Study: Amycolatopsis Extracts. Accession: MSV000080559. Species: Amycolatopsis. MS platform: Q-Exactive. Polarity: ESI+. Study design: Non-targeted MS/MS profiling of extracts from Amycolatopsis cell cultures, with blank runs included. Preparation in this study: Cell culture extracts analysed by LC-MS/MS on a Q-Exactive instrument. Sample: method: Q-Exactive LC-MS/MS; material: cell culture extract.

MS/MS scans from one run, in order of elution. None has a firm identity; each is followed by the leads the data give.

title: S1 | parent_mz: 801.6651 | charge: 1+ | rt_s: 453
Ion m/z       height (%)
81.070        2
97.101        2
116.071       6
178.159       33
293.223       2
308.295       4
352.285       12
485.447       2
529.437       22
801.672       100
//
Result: By mass alone: 116.071 C5H10NO2+, 97.101 C7H13+.

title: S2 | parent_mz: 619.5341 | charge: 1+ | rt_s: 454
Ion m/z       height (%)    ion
107.086       100           C8H11+
121.101       73            C9H13+
149.096       78            C10H13O+
163.112       49            C11H15O+
167.107       70            C10H15O2+
177.091       79            C11H13O2+
219.102       70            C13H15O3+
265.180       89            C16H25O3+
275.164       81            C17H23O3+
517.462       87            C34H61O3+
//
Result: Best ion formula, uncertain: C39H71O5+. Another ion of the same compound would help confirm this. Confidence 0.72.

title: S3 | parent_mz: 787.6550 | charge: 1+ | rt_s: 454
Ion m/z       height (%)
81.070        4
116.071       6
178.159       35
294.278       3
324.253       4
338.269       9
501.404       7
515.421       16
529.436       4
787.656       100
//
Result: By mass alone: 116.071 C5H10NO2+, 81.070 C6H9+.

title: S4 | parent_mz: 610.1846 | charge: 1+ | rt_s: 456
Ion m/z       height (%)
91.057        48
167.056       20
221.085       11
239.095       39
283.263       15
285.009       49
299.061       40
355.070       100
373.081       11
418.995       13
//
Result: Reads as siloxane background ion. Confidence 0.95.

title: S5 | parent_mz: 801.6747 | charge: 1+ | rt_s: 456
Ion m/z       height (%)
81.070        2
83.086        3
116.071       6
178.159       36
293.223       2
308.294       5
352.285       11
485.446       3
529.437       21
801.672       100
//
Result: By mass alone: 116.071 C5H10NO2+, 83.086 C6H11+, 81.070 C6H9+.

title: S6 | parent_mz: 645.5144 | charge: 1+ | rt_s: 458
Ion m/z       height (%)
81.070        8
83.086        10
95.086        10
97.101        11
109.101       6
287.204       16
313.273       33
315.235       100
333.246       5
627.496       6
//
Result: By mass alone: 109.101 C8H13+, 97.101 C7H13+, 95.086 C7H11+, 83.086 C6H11+, 81.070 C6H9+.

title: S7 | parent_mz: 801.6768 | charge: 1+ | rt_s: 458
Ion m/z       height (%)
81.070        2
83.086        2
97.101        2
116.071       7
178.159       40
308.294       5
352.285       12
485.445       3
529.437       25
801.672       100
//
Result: By mass alone: 116.071 C5H10NO2+, 97.101 C7H13+, 83.086 C6H11+, 81.070 C6H9+.

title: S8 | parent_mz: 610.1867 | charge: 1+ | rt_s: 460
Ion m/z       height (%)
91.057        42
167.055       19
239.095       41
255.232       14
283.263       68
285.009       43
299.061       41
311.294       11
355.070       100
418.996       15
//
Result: Reads as siloxane background ion. Confidence 0.95.

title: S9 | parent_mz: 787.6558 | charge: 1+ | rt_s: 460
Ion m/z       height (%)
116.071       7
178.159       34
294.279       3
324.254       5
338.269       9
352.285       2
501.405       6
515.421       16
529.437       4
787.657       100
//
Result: By mass alone: 116.071 C5H10NO2+.

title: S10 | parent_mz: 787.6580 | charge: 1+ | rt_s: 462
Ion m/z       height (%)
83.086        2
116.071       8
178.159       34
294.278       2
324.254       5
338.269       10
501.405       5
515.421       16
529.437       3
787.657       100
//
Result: By mass alone: 116.071 C5H10NO2+, 83.086 C6H11+.

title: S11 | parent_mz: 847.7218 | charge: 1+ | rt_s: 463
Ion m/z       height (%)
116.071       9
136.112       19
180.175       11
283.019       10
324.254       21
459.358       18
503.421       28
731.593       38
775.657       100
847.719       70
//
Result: By mass alone: 136.112 C9H14N+, 116.071 C5H10NO2+.

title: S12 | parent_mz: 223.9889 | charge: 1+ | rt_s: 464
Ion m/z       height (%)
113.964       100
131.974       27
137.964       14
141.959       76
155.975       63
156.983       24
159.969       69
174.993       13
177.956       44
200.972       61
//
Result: Reads as inorganic or metal-containing ion. Confidence 0.80.

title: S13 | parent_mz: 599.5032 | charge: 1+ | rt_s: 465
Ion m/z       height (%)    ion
115.087       100           C5H11N2O+
116.071       11            C5H10NO2+
305.259       4             C19H33N2O+
309.253       13            C18H33N2O2+
323.269       15            C19H35N2O2+
324.253       6             C19H34NO3+
327.264       6             C18H35N2O3+
341.281       8             C19H37N2O3+
599.499       29            precursor
//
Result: Likely formula C34H66N2O6 ([M+H]+, ion C34H67N2O6+). Class: Carboxylic acids and derivatives. Confidence 0.86.

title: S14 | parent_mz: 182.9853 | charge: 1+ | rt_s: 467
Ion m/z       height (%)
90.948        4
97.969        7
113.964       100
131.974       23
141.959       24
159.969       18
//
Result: Reads as inorganic or metal-containing ion. Confidence 0.80.

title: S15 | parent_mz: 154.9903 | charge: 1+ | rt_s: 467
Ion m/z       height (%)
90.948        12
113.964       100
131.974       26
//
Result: Reads as inorganic or metal-containing ion. A better scan would help confirm this. Confidence 0.76.

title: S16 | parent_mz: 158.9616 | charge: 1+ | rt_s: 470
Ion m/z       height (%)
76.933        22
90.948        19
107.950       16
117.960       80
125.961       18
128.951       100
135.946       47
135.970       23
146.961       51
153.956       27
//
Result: Reads as inorganic or metal-containing ion. Confidence 0.80.

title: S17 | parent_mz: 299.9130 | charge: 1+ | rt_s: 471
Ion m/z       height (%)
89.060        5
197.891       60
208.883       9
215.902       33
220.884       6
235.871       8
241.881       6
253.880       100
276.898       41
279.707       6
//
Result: Reads as inorganic or metal-containing ion. Confidence 0.80.

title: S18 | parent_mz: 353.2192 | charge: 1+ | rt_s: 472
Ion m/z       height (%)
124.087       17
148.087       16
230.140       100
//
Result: By mass alone: 148.087 C8H10N3+, 124.087 C6H10N3+.

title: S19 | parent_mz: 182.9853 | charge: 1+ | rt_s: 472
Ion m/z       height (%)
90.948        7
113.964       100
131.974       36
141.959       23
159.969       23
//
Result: Reads as inorganic or metal-containing ion. Confidence 0.80.

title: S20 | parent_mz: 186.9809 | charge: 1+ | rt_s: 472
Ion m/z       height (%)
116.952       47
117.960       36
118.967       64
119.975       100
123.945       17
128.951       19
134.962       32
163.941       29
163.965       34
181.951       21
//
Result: Reads as inorganic or metal-containing ion. Confidence 0.80.

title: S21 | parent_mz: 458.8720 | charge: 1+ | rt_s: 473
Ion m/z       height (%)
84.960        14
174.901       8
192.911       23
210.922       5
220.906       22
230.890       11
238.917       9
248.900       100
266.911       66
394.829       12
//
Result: Reads as inorganic or metal-containing ion. Confidence 0.80.

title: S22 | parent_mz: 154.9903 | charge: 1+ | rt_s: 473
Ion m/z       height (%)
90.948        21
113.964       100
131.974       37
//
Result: Reads as inorganic or metal-containing ion. Confidence 0.80.

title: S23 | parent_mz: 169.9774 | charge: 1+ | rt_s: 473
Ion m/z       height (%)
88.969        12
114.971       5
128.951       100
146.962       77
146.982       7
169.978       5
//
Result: Reads as inorganic or metal-containing ion. Confidence 0.80.

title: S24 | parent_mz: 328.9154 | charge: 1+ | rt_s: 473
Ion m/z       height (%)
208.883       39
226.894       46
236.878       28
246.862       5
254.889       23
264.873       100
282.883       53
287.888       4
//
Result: Reads as inorganic or metal-containing ion. Confidence 0.80.

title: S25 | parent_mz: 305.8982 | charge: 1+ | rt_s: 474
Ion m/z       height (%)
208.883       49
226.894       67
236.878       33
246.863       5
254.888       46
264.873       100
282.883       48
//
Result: Reads as inorganic or metal-containing ion. Confidence 0.80.

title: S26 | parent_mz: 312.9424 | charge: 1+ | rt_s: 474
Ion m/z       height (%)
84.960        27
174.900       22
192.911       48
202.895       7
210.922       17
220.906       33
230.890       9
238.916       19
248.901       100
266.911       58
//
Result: Reads as inorganic or metal-containing ion. Confidence 0.80.

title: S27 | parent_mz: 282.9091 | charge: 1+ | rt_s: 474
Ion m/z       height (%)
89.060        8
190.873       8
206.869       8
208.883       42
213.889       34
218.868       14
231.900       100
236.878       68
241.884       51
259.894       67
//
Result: Reads as inorganic or metal-containing ion. Confidence 0.80.

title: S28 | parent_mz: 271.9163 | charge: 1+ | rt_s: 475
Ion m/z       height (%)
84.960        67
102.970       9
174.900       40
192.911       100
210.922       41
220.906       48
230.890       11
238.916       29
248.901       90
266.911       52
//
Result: Reads as inorganic or metal-containing ion. Confidence 0.80.

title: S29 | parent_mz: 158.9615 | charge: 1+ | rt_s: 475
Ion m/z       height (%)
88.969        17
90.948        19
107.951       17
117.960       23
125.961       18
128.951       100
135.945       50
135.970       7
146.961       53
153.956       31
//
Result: Reads as inorganic or metal-containing ion. Confidence 0.80.

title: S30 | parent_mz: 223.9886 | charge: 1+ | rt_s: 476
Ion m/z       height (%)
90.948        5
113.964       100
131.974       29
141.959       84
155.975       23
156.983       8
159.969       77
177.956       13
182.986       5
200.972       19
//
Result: Reads as inorganic or metal-containing ion. Confidence 0.80.

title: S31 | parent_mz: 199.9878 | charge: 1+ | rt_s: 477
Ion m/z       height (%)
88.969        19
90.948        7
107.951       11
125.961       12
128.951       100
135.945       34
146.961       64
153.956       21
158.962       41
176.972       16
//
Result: Reads as inorganic or metal-containing ion. Confidence 0.80.

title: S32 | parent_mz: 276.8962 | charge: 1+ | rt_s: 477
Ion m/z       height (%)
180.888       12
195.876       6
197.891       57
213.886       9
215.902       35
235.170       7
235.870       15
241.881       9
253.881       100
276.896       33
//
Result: Reads as inorganic or metal-containing ion. Confidence 0.80.

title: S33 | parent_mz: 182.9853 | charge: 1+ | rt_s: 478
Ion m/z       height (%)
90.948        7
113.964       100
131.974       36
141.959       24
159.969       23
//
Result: Reads as inorganic or metal-containing ion. Confidence 0.80.

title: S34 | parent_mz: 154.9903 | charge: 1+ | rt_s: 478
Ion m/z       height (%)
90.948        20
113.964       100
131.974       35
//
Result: Reads as inorganic or metal-containing ion. Confidence 0.80.
